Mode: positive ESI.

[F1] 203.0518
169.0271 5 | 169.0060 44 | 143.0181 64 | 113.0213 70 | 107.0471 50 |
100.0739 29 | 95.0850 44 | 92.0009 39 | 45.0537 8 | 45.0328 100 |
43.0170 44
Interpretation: By mass alone: 45.0328 C2H5O+, 43.0170 C2H3O+. No confident formula. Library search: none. Elutes at 0.6 min.

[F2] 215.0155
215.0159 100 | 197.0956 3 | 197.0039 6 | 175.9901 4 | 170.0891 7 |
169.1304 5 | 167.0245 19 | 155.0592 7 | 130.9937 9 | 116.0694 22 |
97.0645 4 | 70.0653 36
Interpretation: Mass differences fit H2O to 197.0039. No confident formula. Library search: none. Elutes at 0.6 min.

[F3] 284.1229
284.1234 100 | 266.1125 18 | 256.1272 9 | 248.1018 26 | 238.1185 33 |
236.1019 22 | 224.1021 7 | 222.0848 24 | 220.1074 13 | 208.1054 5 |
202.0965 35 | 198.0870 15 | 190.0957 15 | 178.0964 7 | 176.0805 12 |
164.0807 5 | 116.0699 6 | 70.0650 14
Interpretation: Likely formula C12H17N3O5 ([M+H]+, ion C12H18N3O5+). (p = 0.73). Elutes at 0.5 min.
Annotated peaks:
  284.1234 precursor
  266.1125 C12H16N3O4+ loss of H2O
  256.1272 C11H18N3O4+ loss of CO
  248.1018 C12H14N3O3+ loss of 2 H2O
  238.1185 C11H16N3O3+ loss of CH2O2
  236.1019 C11H14N3O3+ loss of CH4O2
  224.1021 C10H14N3O3+ loss of C2H4O2
  222.0848 C10H12N3O3+ loss of C2H6O2
  220.1074 C11H14N3O2+ loss of CH2O2 + H2O
  202.0965 C11H12N3O+ loss of CH6O4
  198.0870 C8H12N3O3+ loss of C4H6O2
  190.0957 C10H12N3O+ loss of C2H6O4
  178.0964 C9H12N3O+ loss of C3H6O4
  176.0805 C9H10N3O+ loss of C3H8O4
  164.0807 C8H10N3O+ loss of C4H8O4
  116.0699 C5H10NO2+ loss of C7H8N2O3
  70.0650 C4H8N+

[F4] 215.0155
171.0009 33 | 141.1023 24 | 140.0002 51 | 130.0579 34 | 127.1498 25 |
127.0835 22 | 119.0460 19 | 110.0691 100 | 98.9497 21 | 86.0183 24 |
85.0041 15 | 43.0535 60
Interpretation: Best ion formula, uncertain: C6H8NaO7+. This scan alone may not settle the call. Much of the strong signal is not assigned to this ion. Elutes at 0.5 min.

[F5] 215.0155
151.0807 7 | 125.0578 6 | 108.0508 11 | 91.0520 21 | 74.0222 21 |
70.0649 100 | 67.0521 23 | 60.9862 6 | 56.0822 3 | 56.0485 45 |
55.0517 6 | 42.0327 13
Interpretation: Formula candidates: C4H11N2O4S2+ (score 0.17, explains 62%). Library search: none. Elutes at 0.6 min.

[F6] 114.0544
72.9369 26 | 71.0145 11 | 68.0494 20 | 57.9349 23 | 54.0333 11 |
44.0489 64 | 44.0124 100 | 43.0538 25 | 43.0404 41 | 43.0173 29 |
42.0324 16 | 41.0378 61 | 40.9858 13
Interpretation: Likely formula C5H7NO2 ([M+H]+, ion C5H8NO2+). (p = 0.81). Elutes at 0.5 min.
Annotated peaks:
  68.0494 C4H6N+ loss of CH2O2
  54.0333 C3H4N+ loss of C2H4O2
  44.0489 C2H6N+ loss of C3H2O2
  44.0124 CH2NO+ loss of C4H6O
  43.0538 C3H7+ loss of C2HNO2
  43.0173 C2H3O+ loss of C3H5NO
  42.0324 C2H4N+ loss of C3H4O2
  41.0378 C3H5+ loss of C2H3NO2
Candidates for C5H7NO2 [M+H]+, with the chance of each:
  3,4-dihydro-2H-1,4-oxazepin-5-one, O=C1C=COCCN1, p=15%
  piperidine-2,4-dione, O=C1CCNC(=O)C1, p=3%
  something else, p=82%

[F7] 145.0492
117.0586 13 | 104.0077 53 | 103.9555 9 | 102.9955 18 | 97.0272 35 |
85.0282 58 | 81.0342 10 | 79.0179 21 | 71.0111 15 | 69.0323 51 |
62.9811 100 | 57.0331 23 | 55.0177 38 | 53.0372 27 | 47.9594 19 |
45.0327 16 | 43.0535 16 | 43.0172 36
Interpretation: Composition C6H9O4+; not identified further. (p = 0.97). Elutes at 0.6 min.
Annotated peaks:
  97.0272 C5H5O2+ loss of CH4O2
  85.0282 C4H5O2+ loss of C2H4O2
  81.0342 C5H5O+ loss of CH2O2 + H2O
  79.0179 C5H3O+ loss of CH6O3
  71.0111 C3H3O2+ loss of C3H6O2
  69.0323 C4H5O+ loss of C2H4O3
  57.0331 C3H5O+ loss of C3H4O3
  55.0177 C3H3O+ loss of C3H6O3
  53.0372 C4H5+ loss of C2H4O4
  45.0327 C2H5O+ loss of C4H4O3
  43.0535 C3H7+ loss of C3H2O4
  43.0172 C2H3O+ loss of C4H6O3

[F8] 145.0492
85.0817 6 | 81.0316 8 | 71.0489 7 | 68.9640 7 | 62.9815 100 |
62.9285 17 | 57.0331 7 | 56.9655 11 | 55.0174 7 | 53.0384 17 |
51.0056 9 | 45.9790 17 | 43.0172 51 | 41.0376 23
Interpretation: Composition C6H9O4+; not identified further. Much of the strong signal is not assigned to this ion. Elutes at 0.6 min.

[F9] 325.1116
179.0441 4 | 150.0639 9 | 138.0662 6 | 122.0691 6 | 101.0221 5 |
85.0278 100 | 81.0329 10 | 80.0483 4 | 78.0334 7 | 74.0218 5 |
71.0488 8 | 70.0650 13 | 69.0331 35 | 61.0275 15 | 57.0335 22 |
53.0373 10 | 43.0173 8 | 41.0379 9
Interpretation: By mass alone: 70.0650 C4H8N+, 61.0275 C2H5O2+, 57.0335 C3H5O+, 43.0173 C2H3O+, 41.0379 C3H5+. No confident formula. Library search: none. Elutes at 0.6 min.

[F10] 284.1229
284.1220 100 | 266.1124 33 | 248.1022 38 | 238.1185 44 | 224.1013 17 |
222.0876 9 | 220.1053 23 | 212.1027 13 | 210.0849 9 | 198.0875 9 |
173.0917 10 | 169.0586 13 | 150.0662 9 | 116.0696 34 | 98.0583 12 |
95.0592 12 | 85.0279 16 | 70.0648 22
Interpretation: Likely formula C12H17N3O5 ([M+H]+, ion C12H18N3O5+). (p = 0.78). Elutes at 0.6 min.
Annotated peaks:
  284.1220 precursor
  266.1124 C12H16N3O4+ loss of H2O
  248.1022 C12H14N3O3+ loss of 2 H2O
  238.1185 C11H16N3O3+ loss of CH2O2
  224.1013 C10H14N3O3+ loss of C2H4O2
  222.0876 C10H12N3O3+ loss of C2H6O2
  212.1027 C9H14N3O3+ loss of C3H4O2
  210.0849 C9H12N3O3+ loss of C3H6O2
  198.0875 C8H12N3O3+ loss of C4H6O2
  173.0917 C7H13N2O3+ loss of C5H5NO2
  169.0586 C7H9N2O3+ loss of C5H9NO2
  150.0662 C7H8N3O+ loss of C5H10O4
  116.0696 C5H10NO2+ loss of C7H8N2O3
  98.0583 C5H8NO+ loss of C7H10N2O4
  95.0592 C5H7N2+ loss of C7H11NO5
  85.0279 C4H5O2+ loss of C8H13N3O3
  70.0648 C4H8N+
Candidates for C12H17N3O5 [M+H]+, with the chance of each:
  Cyclopetide 2, O=C(O)CCC1N=C(O)C2CCCN2C(=O)CN=C1O, p=14%
  something else, p=86%

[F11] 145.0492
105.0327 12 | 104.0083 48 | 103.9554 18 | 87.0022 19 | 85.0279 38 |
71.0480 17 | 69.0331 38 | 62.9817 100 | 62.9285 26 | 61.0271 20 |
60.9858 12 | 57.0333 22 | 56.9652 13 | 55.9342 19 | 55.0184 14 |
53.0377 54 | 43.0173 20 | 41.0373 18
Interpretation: Best ion formula, uncertain: C6H9O4+. (p = 0.88). Elutes at 0.6 min.
Annotated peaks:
  85.0279 C4H5O2+ loss of C2H4O2
  71.0480 C4H7O+ loss of C2H2O3
  69.0331 C4H5O+ loss of C2H4O3
  61.0271 C2H5O2+ loss of C4H4O2
  57.0333 C3H5O+ loss of C3H4O3
  55.0184 C3H3O+ loss of C3H6O3
  53.0377 C4H5+ loss of C2H4O4
  43.0173 C2H3O+ loss of C4H6O3
  41.0373 C3H5+ loss of C3H4O4

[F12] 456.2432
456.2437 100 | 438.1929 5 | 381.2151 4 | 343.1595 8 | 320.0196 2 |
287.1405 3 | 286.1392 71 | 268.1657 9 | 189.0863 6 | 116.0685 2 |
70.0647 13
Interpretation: Likely formula C20H33N5O7 ([M+H]+, ion C20H34N5O7+). Likely class: Polypeptides. This scan alone may not settle the call. (p = 0.87). Elutes at 0.6 min.
Annotated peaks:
  456.2437 precursor
  381.2151 C18H29N4O5+ loss of C2H5NO2
  343.1595 C14H23N4O6+ loss of C6H11NO
  286.1392 C12H20N3O5+ loss of C8H14N2O2
  189.0863 C7H13N2O4+
  70.0647 C4H8N+

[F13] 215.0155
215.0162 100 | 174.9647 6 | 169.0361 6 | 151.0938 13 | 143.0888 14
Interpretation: Best ion formula, uncertain: C6H8NaO7+. This scan alone may not settle the call. Elutes at 0.6 min.

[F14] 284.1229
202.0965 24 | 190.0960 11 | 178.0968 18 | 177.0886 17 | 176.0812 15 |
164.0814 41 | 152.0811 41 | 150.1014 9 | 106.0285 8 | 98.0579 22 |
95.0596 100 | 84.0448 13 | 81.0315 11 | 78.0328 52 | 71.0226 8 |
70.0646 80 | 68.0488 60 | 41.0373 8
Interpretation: Best ion formula, uncertain: C12H18N3O5+. (p = 0.54). Elutes at 0.5 min.
Annotated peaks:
  202.0965 C11H12N3O+ loss of CH6O4
  190.0960 C10H12N3O+ loss of C2H6O4
  178.0968 C9H12N3O+ loss of C3H6O4
  176.0812 C9H10N3O+ loss of C3H8O4
  164.0814 C8H10N3O+ loss of C4H8O4
  152.0811 C7H10N3O+ loss of C5H8O4
  150.1014 C8H12N3+ loss of C4H6O5
  106.0285 C6H4NO+ loss of C6H14N2O4
  98.0579 C5H8NO+ loss of C7H10N2O4
  95.0596 C5H7N2+ loss of C7H11NO5
  84.0448 C4H6NO+
  78.0328 C5H4N+
  71.0226 C2H3N2O+
  70.0646 C4H8N+
  68.0488 C4H6N+
  41.0373 C3H5+

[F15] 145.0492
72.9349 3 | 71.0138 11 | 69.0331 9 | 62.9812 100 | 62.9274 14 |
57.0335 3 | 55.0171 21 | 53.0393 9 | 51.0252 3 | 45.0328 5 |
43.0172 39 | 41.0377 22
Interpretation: Composition C6H9O4+; not identified further. Much of the strong signal is not assigned to this ion. Elutes at 0.5 min.

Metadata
Sample origin: Penicillium atrosanguineum
Mass spectrometer: 6545 Q-TOF LC/MS
Study design: Wild type Penicillium species were grown on different media to find what triggers production of the pigment phoenicin. Runs cover several media for P. atrosanguineum, and CY30 versus CY90 media for four species.
Extract: methanol 1:1
Strain: 34669
Time: 11 days
Genotype: wild type
Medium: MEA
Project: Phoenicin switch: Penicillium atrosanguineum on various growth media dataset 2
